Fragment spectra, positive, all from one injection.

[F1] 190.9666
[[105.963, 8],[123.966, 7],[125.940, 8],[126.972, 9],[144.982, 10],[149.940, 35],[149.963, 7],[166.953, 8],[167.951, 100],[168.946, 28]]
Reads as inorganic or metal-containing ion. Retention time: 849 s.

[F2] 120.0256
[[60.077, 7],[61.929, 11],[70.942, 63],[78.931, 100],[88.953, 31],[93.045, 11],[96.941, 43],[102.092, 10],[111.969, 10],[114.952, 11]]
Reads as inorganic or metal-containing ion. Retention time: 358 s.

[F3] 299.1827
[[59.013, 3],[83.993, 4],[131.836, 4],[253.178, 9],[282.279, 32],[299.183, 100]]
Losses from the precursor: CH2O2 to 253.178. Formula: undetermined. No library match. Retention time: 630 s.

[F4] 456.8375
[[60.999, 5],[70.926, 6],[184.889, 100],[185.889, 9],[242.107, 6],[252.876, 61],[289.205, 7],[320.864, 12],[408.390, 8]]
Reads as inorganic or metal-containing ion. Retention time: 830 s.

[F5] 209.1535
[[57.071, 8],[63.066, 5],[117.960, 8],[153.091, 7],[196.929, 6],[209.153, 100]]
Losses from the precursor: C4H8 to 153.091. C13H21O2+; most likely C13H20O2 as [M+H]+. No structure assigned. Retention time: 134 s.

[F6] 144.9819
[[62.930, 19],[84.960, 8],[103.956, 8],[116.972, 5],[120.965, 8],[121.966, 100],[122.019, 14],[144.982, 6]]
Reads as inorganic or metal-containing ion. Retention time: 372 s.

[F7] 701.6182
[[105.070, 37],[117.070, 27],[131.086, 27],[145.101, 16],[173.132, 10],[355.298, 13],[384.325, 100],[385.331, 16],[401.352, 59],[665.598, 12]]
Losses from the precursor: 2 H2O to 665.598. Tentative composition C44H81N2O4+. Retention time: 179 s.
Ranked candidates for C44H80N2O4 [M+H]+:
CCCCCCC(O)CCCCCCCCCCC(=O)NCc1cccc(CNC(=O)CCCCCCCCCCC(O)CCCCCC)c1: 0.43
other: 0.57

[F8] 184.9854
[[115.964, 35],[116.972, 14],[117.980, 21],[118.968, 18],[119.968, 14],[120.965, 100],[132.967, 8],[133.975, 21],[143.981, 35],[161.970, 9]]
Reads as inorganic or metal-containing ion. Retention time: 362 s.

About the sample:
Source given for the study: Rattus norvegicus
Mass spectrometer: Q Exactive
Preparation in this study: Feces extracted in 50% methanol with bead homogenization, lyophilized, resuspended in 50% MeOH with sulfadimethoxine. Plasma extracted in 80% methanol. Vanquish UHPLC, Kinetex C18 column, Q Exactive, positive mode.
This injection: method: wash method
Study: ONR Primary - Stool and Plasma
